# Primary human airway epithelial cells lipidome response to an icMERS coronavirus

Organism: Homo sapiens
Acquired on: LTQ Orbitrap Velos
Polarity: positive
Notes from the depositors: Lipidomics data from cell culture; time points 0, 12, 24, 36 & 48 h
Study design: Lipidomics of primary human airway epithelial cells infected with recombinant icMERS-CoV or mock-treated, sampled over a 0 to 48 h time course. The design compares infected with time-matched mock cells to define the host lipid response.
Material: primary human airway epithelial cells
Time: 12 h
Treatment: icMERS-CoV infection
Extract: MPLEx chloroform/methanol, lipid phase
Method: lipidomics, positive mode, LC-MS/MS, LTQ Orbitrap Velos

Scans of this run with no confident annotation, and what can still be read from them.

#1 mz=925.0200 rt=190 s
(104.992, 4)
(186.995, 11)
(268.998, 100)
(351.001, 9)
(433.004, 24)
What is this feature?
Probably not a sample metabolite as such: salt cluster ion, C22H33O22Na12+. Confidence 0.86.

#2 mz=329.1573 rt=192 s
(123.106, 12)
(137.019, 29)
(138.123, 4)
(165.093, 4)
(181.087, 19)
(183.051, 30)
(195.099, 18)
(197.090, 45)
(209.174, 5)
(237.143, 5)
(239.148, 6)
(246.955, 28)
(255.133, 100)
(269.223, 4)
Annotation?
Best ion formula, uncertain: C14H26NaO7+. This scan alone may not settle the call. Some main peaks are unassigned, so the spectrum may be mixed.

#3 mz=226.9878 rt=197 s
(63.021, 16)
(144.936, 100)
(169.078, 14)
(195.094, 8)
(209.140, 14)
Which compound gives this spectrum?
Probably not a sample metabolite as such: salt cluster ion, C4H7O5Na4+. This scan alone may not settle the call. Confidence 0.95.

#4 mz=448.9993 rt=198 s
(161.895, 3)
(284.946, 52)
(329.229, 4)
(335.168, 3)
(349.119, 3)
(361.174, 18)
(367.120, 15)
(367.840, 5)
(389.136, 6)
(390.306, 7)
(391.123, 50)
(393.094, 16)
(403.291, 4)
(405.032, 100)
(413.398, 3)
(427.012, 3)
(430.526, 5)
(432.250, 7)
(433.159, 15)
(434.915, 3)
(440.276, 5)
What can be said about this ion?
Reads as inorganic or metal-containing ion. This scan alone may not settle the call. Confidence 0.71.

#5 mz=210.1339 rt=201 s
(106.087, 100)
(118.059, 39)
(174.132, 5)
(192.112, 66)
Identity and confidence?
Best ion formula, uncertain: C8H20NO5+. This scan alone may not settle the call. Some main peaks are unassigned, so the spectrum may be mixed.

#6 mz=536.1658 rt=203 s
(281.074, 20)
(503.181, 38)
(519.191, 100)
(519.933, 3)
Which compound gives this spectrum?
Reads as siloxane background ion. This scan alone may not settle the call. Confidence 0.93.

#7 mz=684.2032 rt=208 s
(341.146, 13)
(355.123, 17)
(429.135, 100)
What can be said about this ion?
Reads as siloxane background ion. This scan alone may not settle the call. Confidence 0.93.

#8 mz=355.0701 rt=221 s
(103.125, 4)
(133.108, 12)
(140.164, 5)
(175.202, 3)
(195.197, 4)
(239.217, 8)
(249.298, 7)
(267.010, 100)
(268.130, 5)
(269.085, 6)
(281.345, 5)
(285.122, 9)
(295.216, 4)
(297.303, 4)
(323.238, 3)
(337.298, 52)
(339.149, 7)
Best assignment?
Reads as siloxane background ion. This scan alone may not settle the call. Confidence 0.93.

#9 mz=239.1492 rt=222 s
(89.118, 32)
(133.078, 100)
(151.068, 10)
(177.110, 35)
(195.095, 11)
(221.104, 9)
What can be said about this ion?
Ion formula C10H23O6+; adduct and structure open. This scan alone may not settle the call. Some main peaks are unassigned, so the spectrum may be mixed.

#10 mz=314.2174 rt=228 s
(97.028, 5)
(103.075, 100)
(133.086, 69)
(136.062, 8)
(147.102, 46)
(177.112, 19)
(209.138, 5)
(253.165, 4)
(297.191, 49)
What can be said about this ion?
[M+NH4]+ of C13H28O7; best candidate, uncertain: hexaethylene glycol monomethyl ether, COCCOCCOCCOCCOCCOCCO. Confidence 0.67.
Candidates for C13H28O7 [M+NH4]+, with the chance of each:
  hexaethylene glycol monomethyl ether, COCCOCCOCCOCCOCCOCCO, p=0.67
  not listed, p=0.33
Fragment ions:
  97.028 = C5H5O2+
  103.075 = C5H11O2+
  133.086 = C6H13O3+
  147.102 = C7H15O3+
  209.138 = C9H21O5+
  253.165 = C11H25O6+ loss of C2H7NO
  297.191 = C13H29O7+ loss of NH3

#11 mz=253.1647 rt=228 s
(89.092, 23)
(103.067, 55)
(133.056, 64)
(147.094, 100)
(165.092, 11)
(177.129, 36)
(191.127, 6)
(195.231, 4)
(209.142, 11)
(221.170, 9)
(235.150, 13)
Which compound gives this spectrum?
Ion formula C11H25O6+; adduct and structure open. This scan alone may not settle the call. Some main peaks are unassigned, so the spectrum may be mixed.

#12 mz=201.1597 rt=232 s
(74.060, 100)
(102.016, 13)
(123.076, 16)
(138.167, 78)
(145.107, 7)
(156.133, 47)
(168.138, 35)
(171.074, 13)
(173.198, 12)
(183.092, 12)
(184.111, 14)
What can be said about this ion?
Best ion formula, uncertain: C10H21N2O2+. Some main peaks are unassigned, so the spectrum may be mixed.

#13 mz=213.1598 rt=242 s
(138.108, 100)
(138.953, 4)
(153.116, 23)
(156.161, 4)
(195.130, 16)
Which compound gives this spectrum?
Best ion formula, uncertain: C11H21N2O2+. This scan alone may not settle the call. Some main peaks are unassigned, so the spectrum may be mixed.

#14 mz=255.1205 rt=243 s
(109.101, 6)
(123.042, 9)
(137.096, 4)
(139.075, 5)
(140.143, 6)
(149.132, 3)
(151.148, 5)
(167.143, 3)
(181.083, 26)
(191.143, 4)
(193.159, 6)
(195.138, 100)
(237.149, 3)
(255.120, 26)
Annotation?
Small ions: 109.101 C8H13+.

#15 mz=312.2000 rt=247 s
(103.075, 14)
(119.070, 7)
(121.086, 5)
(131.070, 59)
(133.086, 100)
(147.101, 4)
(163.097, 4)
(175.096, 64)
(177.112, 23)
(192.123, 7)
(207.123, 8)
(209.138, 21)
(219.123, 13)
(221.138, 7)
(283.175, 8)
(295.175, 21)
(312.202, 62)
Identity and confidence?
[M+NH4]+ of C13H26O7; best candidate, uncertain: COCCOCCOCCOCCOCCC(=O)OC. Confidence 0.54.
Candidates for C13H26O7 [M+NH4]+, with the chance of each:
  COCCOCCOCCOCCOCCC(=O)OC, p=0.54
  COCCOCCOCCOCCOCCOCC=O, p=0.05
  not listed, p=0.41
Fragment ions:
  103.075 = C5H11O2+
  119.070 = C5H11O3+
  121.086 = C5H13O3+
  131.070 = C6H11O3+
  133.086 = C6H13O3+
  177.112 = C8H17O4+
  192.123 = C8H18NO4+
  207.123 = C9H19O5+
  209.138 = C9H21O5+
  219.123 = C10H19O5+ loss of C3H11NO2
  221.138 = C10H21O5+ loss of C3H9NO2
  283.175 = C12H27O7+ loss of CH3N
  295.175 = C13H27O7+ loss of NH3
  312.202 = C13H30NO7+ (precursor)
